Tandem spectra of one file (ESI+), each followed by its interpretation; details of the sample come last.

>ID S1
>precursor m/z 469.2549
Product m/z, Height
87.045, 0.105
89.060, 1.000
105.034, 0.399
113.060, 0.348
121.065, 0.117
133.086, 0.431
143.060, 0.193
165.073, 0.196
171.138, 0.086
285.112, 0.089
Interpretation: Small ions: 121.065 C8H9O+, 113.060 C6H9O2+, 89.060 C4H9O2+, 87.045 C4H7O2+. Possible markers: 89.060 (polyethylene glycol unit). Retention time: 737 s.

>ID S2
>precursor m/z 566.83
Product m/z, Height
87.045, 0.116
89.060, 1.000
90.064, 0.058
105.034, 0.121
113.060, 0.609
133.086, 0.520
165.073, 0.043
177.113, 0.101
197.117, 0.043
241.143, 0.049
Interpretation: Small ions: 113.060 C6H9O2+, 89.060 C4H9O2+, 87.045 C4H7O2+. Possible markers: 89.060 (polyethylene glycol unit). Retention time: 738 s.

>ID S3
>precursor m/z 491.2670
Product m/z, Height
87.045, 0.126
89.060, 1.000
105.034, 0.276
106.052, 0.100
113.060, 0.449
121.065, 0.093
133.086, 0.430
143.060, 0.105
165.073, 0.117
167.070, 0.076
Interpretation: Small ions: 121.065 C8H9O+, 113.060 C6H9O2+, 89.060 C4H9O2+, 87.045 C4H7O2+. Possible markers: 89.060 (polyethylene glycol unit). Retention time: 739 s.

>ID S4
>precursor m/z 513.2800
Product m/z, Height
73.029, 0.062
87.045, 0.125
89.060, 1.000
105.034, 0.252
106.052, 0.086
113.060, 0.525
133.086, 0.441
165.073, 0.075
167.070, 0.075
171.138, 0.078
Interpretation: Small ions: 113.060 C6H9O2+, 89.060 C4H9O2+, 87.045 C4H7O2+, 73.029 C3H5O2+. Possible markers: 89.060 (polyethylene glycol unit). Retention time: 739 s.

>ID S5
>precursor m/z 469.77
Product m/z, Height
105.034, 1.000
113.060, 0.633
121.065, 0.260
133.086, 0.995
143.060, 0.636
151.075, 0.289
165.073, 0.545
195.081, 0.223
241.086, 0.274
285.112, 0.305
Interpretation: Small ions: 113.060 C6H9O2+. Retention time: 739 s.

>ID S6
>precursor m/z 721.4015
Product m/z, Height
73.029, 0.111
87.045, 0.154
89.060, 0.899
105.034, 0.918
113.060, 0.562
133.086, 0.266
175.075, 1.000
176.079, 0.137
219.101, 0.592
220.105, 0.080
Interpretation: Small ions: 113.060 C6H9O2+, 89.060 C4H9O2+, 87.045 C4H7O2+, 73.029 C3H5O2+. Possible markers: 89.060 (polyethylene glycol unit). Retention time: 739 s.

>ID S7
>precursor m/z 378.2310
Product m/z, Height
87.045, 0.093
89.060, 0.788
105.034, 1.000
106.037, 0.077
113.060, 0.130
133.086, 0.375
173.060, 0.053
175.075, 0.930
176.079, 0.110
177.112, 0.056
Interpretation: Small ions: 113.060 C6H9O2+, 89.060 C4H9O2+, 87.045 C4H7O2+. Possible markers: 89.060 (polyethylene glycol unit). Retention time: 740 s.

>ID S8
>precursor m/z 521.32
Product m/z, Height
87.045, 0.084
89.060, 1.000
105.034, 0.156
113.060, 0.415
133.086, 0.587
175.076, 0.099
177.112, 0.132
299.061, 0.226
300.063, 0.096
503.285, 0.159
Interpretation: Small ions: 113.060 C6H9O2+, 89.060 C4H9O2+, 87.045 C4H7O2+. Possible markers: 89.060 (polyethylene glycol unit). Retention time: 740 s.

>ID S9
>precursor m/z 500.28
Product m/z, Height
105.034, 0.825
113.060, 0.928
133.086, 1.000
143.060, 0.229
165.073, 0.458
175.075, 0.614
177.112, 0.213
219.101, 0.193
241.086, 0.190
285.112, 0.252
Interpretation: Small ions: 113.060 C6H9O2+. Retention time: 740 s.

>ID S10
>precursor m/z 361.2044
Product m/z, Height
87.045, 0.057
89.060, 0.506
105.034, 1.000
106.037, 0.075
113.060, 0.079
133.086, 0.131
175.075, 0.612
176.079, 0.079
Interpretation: Small ions: 113.060 C6H9O2+, 89.060 C4H9O2+, 87.045 C4H7O2+. Possible markers: 89.060 (polyethylene glycol unit). Retention time: 740 s.

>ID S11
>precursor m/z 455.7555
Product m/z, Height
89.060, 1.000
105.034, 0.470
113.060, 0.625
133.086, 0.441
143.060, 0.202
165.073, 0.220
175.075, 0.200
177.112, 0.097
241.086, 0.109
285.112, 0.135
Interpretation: Small ions: 113.060 C6H9O2+, 89.060 C4H9O2+. Possible markers: 89.060 (polyethylene glycol unit). Retention time: 742 s.

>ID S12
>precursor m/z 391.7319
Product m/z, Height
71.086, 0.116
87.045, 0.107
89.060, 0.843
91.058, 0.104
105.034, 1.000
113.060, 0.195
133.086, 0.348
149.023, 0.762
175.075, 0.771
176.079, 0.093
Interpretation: Small ions: 113.060 C6H9O2+, 89.060 C4H9O2+, 87.045 C4H7O2+, 71.086 C5H11+. Possible markers: 89.060 (polyethylene glycol unit). Retention time: 742 s.

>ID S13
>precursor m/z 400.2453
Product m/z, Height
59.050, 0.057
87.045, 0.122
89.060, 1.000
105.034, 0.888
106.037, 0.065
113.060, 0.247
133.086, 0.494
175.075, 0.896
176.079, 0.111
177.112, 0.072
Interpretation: Small ions: 113.060 C6H9O2+, 89.060 C4H9O2+, 87.045 C4H7O2+, 59.050 C3H7O+. Possible markers: 89.060 (polyethylene glycol unit). Retention time: 742 s.

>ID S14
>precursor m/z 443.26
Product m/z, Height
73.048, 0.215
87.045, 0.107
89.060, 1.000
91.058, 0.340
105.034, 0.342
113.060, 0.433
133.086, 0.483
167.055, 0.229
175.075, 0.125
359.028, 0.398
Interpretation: Small ions: 113.060 C6H9O2+, 89.060 C4H9O2+, 87.045 C4H7O2+. Possible markers: 89.060 (polyethylene glycol unit). Retention time: 742 s.

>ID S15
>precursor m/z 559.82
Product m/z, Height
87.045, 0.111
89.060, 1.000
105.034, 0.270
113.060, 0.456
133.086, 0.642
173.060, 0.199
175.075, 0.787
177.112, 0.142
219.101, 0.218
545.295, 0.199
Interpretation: Small ions: 113.060 C6H9O2+, 89.060 C4H9O2+, 87.045 C4H7O2+. Possible markers: 89.060 (polyethylene glycol unit). Retention time: 743 s.

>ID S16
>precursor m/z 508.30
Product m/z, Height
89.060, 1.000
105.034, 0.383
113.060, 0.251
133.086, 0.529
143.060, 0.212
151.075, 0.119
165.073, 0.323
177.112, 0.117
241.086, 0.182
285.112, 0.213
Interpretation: Small ions: 113.060 C6H9O2+, 89.060 C4H9O2+. Possible markers: 89.060 (polyethylene glycol unit). Retention time: 743 s.

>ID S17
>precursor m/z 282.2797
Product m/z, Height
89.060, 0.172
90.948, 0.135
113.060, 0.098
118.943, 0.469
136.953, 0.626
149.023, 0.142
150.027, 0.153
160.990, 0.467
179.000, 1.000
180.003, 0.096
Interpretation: Unassigned. Retention time: 744 s.

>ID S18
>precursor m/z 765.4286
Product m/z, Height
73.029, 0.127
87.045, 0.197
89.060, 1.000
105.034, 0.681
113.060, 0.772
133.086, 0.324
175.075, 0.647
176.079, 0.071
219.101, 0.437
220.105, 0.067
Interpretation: Small ions: 113.060 C6H9O2+, 89.060 C4H9O2+, 87.045 C4H7O2+, 73.029 C3H5O2+. Possible markers: 89.060 (polyethylene glycol unit). Retention time: 744 s.

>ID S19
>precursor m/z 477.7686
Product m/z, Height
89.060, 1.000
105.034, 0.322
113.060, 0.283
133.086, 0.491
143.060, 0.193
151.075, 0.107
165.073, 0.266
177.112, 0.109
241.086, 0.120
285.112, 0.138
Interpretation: Small ions: 113.060 C6H9O2+, 89.060 C4H9O2+. Possible markers: 89.060 (polyethylene glycol unit). Retention time: 744 s.

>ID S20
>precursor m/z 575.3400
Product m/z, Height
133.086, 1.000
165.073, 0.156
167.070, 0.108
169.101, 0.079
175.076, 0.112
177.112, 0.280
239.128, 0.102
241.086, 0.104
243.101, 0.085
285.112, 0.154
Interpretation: Unassigned. Retention time: 746 s.

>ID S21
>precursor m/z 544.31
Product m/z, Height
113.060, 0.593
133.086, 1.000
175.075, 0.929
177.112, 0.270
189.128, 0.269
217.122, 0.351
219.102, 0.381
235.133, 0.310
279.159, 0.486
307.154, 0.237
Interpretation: Small ions: 113.060 C6H9O2+. Retention time: 746 s.

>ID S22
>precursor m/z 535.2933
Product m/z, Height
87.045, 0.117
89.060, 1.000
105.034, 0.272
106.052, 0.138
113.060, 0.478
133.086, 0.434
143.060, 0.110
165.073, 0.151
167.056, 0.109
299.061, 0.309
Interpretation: Small ions: 113.060 C6H9O2+, 89.060 C4H9O2+, 87.045 C4H7O2+. Possible markers: 89.060 (polyethylene glycol unit). Retention time: 746 s.

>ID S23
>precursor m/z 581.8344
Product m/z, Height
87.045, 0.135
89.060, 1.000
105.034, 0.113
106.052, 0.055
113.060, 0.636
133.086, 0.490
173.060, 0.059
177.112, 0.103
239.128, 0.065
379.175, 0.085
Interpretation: Small ions: 113.060 C6H9O2+, 89.060 C4H9O2+, 87.045 C4H7O2+. Possible markers: 89.060 (polyethylene glycol unit). Retention time: 746 s.

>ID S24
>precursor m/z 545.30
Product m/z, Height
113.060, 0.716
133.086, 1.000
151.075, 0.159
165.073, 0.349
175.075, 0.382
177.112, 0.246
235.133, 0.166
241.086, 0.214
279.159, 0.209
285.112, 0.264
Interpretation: Small ions: 113.060 C6H9O2+. Retention time: 747 s.

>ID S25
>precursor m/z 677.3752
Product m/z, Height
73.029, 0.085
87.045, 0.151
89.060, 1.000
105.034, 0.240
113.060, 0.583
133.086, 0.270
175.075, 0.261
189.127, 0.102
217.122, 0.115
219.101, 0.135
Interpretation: Small ions: 113.060 C6H9O2+, 89.060 C4H9O2+, 87.045 C4H7O2+, 73.029 C3H5O2+. Possible markers: 89.060 (polyethylene glycol unit). Retention time: 747 s.

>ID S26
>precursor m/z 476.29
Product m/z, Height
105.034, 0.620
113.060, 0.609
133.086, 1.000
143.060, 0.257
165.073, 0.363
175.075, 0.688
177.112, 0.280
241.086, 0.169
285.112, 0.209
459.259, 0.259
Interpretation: Small ions: 113.060 C6H9O2+. Retention time: 747 s.

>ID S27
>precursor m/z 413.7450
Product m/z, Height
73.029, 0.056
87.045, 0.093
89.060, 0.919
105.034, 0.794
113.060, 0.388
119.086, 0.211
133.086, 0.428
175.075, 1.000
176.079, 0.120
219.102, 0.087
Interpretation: Small ions: 119.086 C9H11+, 113.060 C6H9O2+, 89.060 C4H9O2+, 87.045 C4H7O2+, 73.029 C3H5O2+. Possible markers: 89.060 (polyethylene glycol unit). Retention time: 748 s.

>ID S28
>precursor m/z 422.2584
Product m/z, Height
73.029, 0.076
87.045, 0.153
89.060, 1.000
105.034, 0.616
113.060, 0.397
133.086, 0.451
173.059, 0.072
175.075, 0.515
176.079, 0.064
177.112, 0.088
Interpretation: Small ions: 113.060 C6H9O2+, 89.060 C4H9O2+, 87.045 C4H7O2+, 73.029 C3H5O2+. Possible markers: 89.060 (polyethylene glycol unit). Retention time: 748 s.

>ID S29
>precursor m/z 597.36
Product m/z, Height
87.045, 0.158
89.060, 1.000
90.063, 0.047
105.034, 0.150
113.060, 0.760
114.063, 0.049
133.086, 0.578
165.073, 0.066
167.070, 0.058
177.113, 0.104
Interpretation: Small ions: 113.060 C6H9O2+, 89.060 C4H9O2+, 87.045 C4H7O2+. Possible markers: 89.060 (polyethylene glycol unit). Retention time: 748 s.

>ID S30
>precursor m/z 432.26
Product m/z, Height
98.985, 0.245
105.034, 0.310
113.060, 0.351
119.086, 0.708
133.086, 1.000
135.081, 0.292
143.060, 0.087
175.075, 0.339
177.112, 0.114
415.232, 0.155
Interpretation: Small ions: 119.086 C9H11+, 113.060 C6H9O2+. Retention time: 748 s.

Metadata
Species: Theonella swinhoei
Acquired on: Q Exactive
Preparation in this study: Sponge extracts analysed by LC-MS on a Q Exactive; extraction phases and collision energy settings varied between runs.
Study: Theonella swinhoei (white chemotype)
Repository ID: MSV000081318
